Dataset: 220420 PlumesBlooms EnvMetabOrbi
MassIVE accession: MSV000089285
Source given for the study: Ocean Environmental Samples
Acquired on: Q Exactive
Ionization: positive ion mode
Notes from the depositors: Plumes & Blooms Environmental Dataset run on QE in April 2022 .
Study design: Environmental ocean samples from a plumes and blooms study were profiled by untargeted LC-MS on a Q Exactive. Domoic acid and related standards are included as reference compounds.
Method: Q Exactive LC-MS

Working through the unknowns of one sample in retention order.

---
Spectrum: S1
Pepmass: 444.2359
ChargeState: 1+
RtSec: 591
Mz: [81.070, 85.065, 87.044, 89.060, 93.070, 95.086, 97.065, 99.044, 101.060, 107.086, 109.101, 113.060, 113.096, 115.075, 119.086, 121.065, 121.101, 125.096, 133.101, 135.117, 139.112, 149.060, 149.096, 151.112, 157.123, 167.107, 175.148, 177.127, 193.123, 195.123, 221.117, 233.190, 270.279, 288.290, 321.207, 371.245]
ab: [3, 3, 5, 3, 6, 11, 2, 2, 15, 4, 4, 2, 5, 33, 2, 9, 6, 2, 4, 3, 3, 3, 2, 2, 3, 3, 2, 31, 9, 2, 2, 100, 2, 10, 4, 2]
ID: Small ions: 121.101 C9H13+, 121.065 C8H9O+, 115.075 C6H11O2+, 101.060 C5H9O2+, 95.086 C7H11+, 93.070 C7H9+, 87.044 C4H7O2+. Candidate ion formulas, none certain: C18H39NO9P+ (score 0.13, explains 100%).

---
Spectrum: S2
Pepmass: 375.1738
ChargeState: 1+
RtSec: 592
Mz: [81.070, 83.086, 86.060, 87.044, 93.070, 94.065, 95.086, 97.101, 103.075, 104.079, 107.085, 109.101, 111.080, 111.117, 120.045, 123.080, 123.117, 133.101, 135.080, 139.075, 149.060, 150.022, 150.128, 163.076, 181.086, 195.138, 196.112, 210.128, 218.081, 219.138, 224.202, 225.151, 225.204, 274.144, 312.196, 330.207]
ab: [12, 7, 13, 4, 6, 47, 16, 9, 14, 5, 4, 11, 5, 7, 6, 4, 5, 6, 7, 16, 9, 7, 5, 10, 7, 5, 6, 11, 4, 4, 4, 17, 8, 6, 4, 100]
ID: Small ions: 139.075 C8H11O2+, 135.080 C9H11O+, 111.117 C8H15+, 109.101 C8H13+, 103.075 C5H11O2+, 97.101 C7H13+, 95.086 C7H11+, 94.065 C6H8N+, 93.070 C7H9+, 86.060 C4H8NO+, 83.086 C6H11+, 81.070 C6H9+.

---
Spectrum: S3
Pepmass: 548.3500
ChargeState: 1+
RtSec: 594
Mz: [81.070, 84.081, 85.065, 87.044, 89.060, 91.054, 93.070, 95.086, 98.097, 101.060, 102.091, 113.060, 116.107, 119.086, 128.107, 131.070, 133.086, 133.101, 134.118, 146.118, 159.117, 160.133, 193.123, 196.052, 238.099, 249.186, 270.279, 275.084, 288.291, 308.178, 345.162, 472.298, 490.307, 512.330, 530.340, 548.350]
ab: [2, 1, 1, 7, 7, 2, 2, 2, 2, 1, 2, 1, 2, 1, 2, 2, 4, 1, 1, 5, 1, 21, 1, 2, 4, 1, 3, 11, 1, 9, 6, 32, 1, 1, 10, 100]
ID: Mass differences fit H2O to 530.340. Small ions: 160.133 C8H18NO2+, 146.118 C7H16NO2+, 131.070 C6H11O3+, 128.107 C7H14NO+, 116.107 C6H14NO+, 102.091 C5H12NO+, 98.097 C6H12N+, 91.054 C7H7+, 89.060 C4H9O2+, 87.044 C4H7O2+.

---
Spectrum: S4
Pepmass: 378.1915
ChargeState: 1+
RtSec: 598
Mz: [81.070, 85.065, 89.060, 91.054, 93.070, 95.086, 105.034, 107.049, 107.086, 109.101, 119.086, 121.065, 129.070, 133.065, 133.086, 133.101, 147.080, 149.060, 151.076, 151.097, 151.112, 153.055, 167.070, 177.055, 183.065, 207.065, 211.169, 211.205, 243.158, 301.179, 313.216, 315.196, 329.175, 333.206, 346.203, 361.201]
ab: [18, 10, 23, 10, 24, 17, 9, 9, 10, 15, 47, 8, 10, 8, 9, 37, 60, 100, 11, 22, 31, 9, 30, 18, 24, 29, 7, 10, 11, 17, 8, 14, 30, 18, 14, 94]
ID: Likely formula C20H24O6 ([M+NH4]+, ion C20H28NO6+).
Candidates for C20H24O6 [M+NH4]+, with the chance of each: Sculponeatin A, C=C1C(=O)C23CC1CC(O)C2C12COC4OCC(C)(CCC1OC3=O)C42, p=20%; none of these, p=80%
Peak assignments: 243.158: C13H23O4+; 211.169: C13H23O2+; 207.065: C11H11O4+; 183.065: C9H11O4+; 177.055: C10H9O3+; 167.070: C9H11O3+; 153.055: C8H9O3+; 151.112: C10H15O+; 151.097: C6H15O4+; 151.076: C9H11O2+; 149.060: C9H9O2+; 147.080: C10H11O+; 133.065: C9H9O+; 129.070: C10H9+; 121.065: C8H9O+; 119.086: C9H11+; 109.101: C8H13+; 107.086: C8H11+; 107.049: C7H7O+; 105.034: C7H5O+; 95.086: C7H11+; 93.070: C7H9+; 91.054: C7H7+; 89.060: C4H9O2+; 85.065: C5H9O+; 81.070: C6H9+

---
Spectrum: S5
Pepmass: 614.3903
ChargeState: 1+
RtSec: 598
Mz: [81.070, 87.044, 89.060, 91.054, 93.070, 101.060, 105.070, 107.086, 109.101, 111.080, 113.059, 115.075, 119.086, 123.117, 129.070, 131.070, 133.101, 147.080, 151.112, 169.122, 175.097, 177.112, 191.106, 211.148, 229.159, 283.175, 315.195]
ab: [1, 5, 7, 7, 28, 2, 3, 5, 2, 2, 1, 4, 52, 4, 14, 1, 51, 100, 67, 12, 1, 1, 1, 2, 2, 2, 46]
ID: Candidate ion formulas, none certain: C32H56NO10+ (score 0.79, explains 100%). The first would be C32H52O10 as [M+NH4]+. If C32H56NO10+: assigned ions: 315.195 C20H27O3+, 169.122 C10H17O2+, 151.112 C10H15O+, 147.080 C10H11O+, 129.070 C10H9+, 119.086 C9H11+, 107.086 C8H11+, 93.070 C7H9+, 91.054 C7H7+, 89.060 C4H9O2+, 87.044 C4H7O2+.

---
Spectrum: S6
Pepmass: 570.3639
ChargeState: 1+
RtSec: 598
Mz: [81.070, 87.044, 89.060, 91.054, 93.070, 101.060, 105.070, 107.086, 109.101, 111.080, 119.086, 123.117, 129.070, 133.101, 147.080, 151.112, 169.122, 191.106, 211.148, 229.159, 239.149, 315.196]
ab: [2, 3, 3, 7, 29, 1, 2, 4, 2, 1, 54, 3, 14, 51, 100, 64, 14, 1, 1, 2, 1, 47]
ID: Candidate ion formulas, none certain: C30H52NO9+ (score 0.78, explains 90%). If C30H52NO9+: fragments: 169.122 C10H17O2+, 151.112 C10H15O+, 147.080 C10H11O+, 129.070 C10H9+, 119.086 C9H11+, 107.086 C8H11+, 93.070 C7H9+, 91.054 C7H7+.

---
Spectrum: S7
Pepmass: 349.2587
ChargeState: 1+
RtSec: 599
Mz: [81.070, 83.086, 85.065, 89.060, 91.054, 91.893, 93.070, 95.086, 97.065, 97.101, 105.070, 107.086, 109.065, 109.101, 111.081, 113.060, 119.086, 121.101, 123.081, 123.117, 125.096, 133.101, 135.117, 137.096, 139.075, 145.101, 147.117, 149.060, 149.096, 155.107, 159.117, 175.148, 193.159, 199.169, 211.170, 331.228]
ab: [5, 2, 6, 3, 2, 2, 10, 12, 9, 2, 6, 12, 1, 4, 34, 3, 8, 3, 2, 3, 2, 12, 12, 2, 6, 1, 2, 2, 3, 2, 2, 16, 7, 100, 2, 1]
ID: Best ion formula, uncertain: C18H37O6+.
Peak assignments: 199.169: C12H23O2+; 175.148: C13H19+; 139.075: C8H11O2+; 135.117: C10H15+; 119.086: C9H11+; 111.081: C7H11O+; 109.101: C8H13+; 107.086: C8H11+; 105.070: C8H9+; 97.065: C6H9O+; 95.086: C7H11+; 93.070: C7H9+; 85.065: C5H9O+; 81.070: C6H9+

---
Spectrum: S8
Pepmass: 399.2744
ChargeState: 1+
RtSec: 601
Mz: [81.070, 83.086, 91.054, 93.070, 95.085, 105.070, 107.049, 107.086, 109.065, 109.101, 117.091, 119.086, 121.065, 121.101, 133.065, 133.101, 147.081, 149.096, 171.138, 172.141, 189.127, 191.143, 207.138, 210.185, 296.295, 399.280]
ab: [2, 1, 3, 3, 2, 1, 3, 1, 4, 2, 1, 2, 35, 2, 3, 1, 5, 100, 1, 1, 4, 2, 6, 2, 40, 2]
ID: Small ions: 149.096 C10H13O+, 121.065 C8H9O+.

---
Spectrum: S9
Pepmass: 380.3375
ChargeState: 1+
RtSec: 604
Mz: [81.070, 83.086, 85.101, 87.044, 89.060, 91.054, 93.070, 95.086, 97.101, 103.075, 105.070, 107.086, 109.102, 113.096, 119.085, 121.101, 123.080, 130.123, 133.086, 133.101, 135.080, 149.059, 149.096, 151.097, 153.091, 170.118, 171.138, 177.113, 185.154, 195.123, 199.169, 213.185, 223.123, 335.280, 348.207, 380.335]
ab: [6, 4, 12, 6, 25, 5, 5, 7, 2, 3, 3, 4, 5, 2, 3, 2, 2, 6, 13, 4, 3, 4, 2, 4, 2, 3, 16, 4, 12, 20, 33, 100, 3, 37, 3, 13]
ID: Ion formula C20H46NO5+; adduct and structure open.
Peak assignments: 380.335: C20H46NO5+ (precursor); 335.280: C18H39O5+ (loss of C2H7N); 199.169: C12H23O2+; 195.123: C8H19O5+; 185.154: C11H21O2+; 171.138: C10H19O2+; 109.102: C8H13+; 107.086: C8H11+; 95.086: C7H11+; 93.070: C7H9+; 91.054: C7H7+; 87.044: C4H7O2+; 85.101: C6H13+; 83.086: C6H11+; 81.070: C6H9+

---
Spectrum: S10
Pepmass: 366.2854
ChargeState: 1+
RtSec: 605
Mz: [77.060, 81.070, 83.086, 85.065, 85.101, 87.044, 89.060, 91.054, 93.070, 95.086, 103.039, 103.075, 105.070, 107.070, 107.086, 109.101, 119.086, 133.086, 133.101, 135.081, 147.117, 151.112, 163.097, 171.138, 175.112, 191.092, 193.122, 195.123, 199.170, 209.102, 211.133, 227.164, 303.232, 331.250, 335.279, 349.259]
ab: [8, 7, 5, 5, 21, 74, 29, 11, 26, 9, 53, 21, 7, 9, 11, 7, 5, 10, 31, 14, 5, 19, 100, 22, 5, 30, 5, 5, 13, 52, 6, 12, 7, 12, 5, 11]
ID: Best ion formula, uncertain: C18H40NO6+.
Peak assignments: 349.259: C18H37O6+ (loss of NH3); 209.102: C8H17O6+; 199.170: C12H23O2+; 195.123: C8H19O5+; 193.122: C12H17O2+; 191.092: C8H15O5+; 175.112: C12H15O+; 171.138: C10H19O2+; 163.097: C7H15O4+; 151.112: C10H15O+; 147.117: C11H15+; 135.081: C9H11O+; 119.086: C9H11+; 109.101: C8H13+; 107.086: C8H11+; 107.070: C4H11O3+; 105.070: C8H9+; 103.075: C5H11O2+; 103.039: C4H7O3+; 95.086: C7H11+; 93.070: C7H9+; 91.054: C7H7+; 89.060: C4H9O2+; 87.044: C4H7O2+; 85.101: C6H13+; 85.065: C5H9O+; 83.086: C6H11+; 81.070: C6H9+; 77.060: C3H9O2+

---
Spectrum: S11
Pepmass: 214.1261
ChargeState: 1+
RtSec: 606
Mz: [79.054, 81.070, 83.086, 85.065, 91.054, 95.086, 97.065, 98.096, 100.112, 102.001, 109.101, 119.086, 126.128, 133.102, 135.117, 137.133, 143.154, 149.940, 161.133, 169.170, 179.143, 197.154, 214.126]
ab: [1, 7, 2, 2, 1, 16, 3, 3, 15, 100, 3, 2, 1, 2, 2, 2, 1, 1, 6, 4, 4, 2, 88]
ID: Tentatively Octhilinone, CCCCCCCCn1sccc1=O or a related isomer (C11H19NOS, [M+H]+).
Candidates for C11H19NOS [M+H]+, with the chance of each: Octhilinone, CCCCCCCCn1sccc1=O, p=45%; none of these, p=55%
Peak assignments: 214.126: C11H20NOS+ (precursor); 102.001: C3H4NOS+; 100.112: C6H14N+; 95.086: C7H11+; 81.070: C6H9+

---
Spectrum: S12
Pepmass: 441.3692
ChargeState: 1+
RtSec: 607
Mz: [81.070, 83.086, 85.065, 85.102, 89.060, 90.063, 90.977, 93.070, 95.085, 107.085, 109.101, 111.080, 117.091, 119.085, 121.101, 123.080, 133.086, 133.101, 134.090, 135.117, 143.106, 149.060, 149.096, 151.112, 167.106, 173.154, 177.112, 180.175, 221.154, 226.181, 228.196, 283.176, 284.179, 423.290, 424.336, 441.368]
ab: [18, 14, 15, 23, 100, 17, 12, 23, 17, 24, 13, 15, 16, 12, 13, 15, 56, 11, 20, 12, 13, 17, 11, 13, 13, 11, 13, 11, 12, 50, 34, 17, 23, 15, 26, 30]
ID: Small ions: 173.154 C10H21O2+, 151.112 C10H15O+, 149.096 C10H13O+, 143.106 C8H15O2+, 135.117 C10H15+, 123.080 C8H11O+, 121.101 C9H13+, 119.085 C9H11+, 117.091 C6H13O2+, 111.080 C7H11O+, 109.101 C8H13+, 107.085 C8H11+, 95.085 C7H11+, 93.070 C7H9+, 89.060 C4H9O2+, 85.102 C6H13+, 85.065 C5H9O+, 83.086 C6H11+, 81.070 C6H9+.

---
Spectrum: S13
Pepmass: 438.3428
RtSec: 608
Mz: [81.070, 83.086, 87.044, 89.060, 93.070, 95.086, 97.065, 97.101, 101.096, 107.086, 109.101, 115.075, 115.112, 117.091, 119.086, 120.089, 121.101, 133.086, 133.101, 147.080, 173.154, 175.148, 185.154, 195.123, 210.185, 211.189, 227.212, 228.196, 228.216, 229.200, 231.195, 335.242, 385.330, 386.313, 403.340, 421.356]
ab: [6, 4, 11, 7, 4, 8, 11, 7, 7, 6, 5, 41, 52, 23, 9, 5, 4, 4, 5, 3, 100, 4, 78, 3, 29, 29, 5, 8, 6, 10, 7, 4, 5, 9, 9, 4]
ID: Candidate ion formulas, none certain: C22H48NO7+ (score 0.50, explains 80%). The first would be C22H44O7 as [M+NH4]+. If C22H48NO7+: fragment formulas: 335.242 C17H35O6+, 231.195 C13H27O3+, 228.196 C13H26NO2+, 210.185 C13H24NO+, 185.154 C11H21O2+, 173.154 C10H21O2+, 119.086 C9H11+, 117.091 C6H13O2+, 115.112 C7H15O+, 115.075 C6H11O2+, 109.101 C8H13+, 107.086 C8H11+, 101.096 C6H13O+, 97.101 C7H13+, 97.065 C6H9O+, 95.086 C7H11+, 89.060 C4H9O2+, 87.044 C4H7O2+, 81.070 C6H9+.

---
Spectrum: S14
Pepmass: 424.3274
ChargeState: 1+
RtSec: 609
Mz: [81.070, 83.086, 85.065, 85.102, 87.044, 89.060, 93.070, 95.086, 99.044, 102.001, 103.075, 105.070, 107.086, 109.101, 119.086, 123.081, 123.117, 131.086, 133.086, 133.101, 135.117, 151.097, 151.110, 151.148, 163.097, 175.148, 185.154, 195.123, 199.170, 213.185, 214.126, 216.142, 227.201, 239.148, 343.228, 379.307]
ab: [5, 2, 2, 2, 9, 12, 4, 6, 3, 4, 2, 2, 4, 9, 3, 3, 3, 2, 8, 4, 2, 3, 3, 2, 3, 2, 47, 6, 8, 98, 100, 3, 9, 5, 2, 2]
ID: Small ions: 109.101 C8H13+, 95.086 C7H11+, 89.060 C4H9O2+, 87.044 C4H7O2+.

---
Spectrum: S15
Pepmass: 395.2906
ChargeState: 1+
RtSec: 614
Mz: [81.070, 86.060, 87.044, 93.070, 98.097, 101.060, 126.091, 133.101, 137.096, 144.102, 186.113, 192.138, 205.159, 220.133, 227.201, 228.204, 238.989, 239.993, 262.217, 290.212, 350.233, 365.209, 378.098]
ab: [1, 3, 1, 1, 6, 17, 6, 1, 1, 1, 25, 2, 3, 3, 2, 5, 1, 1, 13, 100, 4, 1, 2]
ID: Best ion formula, uncertain: C22H39N2O4+.
Candidates for C22H38N2O4 [M+H]+, with the chance of each: C=C1CCCC2(C)CC3OC(=O)C(CNCCCN(CCO)CCO)C3CC12, p=38%; none of these, p=62%
Peak assignments: 290.212: C18H28NO2+; 262.217: C17H28NO+; 186.113: C9H16NO3+; 126.091: C7H12NO+; 101.060: C5H9O2+; 98.097: C6H12N+

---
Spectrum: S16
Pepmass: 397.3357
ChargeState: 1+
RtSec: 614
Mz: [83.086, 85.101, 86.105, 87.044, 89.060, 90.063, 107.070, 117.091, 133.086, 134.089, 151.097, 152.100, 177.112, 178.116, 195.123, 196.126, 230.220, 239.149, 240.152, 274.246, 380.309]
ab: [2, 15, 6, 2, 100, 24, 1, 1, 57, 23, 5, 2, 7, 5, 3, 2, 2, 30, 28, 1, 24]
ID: Mass differences fit NH3 to 380.309. Small ions: 89.060 C4H9O2+, 85.101 C6H13+.
